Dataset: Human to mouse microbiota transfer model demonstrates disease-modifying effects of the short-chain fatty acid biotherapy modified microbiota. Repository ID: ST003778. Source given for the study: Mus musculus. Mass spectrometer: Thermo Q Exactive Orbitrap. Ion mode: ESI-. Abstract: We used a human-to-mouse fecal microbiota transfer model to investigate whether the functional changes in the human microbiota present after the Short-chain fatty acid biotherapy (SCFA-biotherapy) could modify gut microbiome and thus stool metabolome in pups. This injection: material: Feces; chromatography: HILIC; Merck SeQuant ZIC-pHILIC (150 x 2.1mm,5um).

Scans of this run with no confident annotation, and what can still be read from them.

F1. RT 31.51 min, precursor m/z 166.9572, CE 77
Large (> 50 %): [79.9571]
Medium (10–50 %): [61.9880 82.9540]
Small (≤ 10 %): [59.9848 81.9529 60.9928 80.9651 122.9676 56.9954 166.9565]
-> Likely inorganic or metal-containing ion. Confidence 0.80.

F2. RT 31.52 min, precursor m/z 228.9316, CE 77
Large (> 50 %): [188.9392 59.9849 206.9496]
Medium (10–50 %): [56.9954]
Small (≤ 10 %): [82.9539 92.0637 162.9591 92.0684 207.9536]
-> Likely inorganic or metal-containing ion. Confidence 0.80.

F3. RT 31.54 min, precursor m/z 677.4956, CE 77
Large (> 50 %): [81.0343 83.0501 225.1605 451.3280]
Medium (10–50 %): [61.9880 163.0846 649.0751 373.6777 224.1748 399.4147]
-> Best ion formula, uncertain: C36H65N6O6-. Confidence 0.81.
Fragment ions: 81.0343 C5H5O-; 83.0501 C5H7O-; 224.1748 C10H20N6-•; 225.1605 C12H21N2O2-; 451.3280 C24H43N4O4-

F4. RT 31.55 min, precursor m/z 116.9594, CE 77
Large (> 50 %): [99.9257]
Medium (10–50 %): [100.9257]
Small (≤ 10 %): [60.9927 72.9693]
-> Likely inorganic or metal-containing ion. Confidence 0.80. The spectrum may be mixed.

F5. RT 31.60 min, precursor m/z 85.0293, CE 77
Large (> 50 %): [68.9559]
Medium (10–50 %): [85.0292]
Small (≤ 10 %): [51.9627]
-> The ion is C4H5O2-. May be an in-source fragment. The spectrum may be mixed.

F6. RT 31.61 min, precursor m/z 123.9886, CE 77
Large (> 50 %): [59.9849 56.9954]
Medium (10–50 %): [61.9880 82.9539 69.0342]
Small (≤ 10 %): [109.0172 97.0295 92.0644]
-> Unknown. The spectrum may be mixed.

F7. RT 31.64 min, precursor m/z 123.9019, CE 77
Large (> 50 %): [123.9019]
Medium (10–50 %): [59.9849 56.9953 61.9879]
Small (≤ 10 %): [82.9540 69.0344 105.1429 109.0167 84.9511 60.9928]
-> Not annotated.

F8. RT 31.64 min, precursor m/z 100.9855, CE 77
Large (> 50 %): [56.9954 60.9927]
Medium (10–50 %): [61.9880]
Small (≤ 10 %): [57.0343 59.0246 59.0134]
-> Losses from the precursor: CO2 to 56.9954.
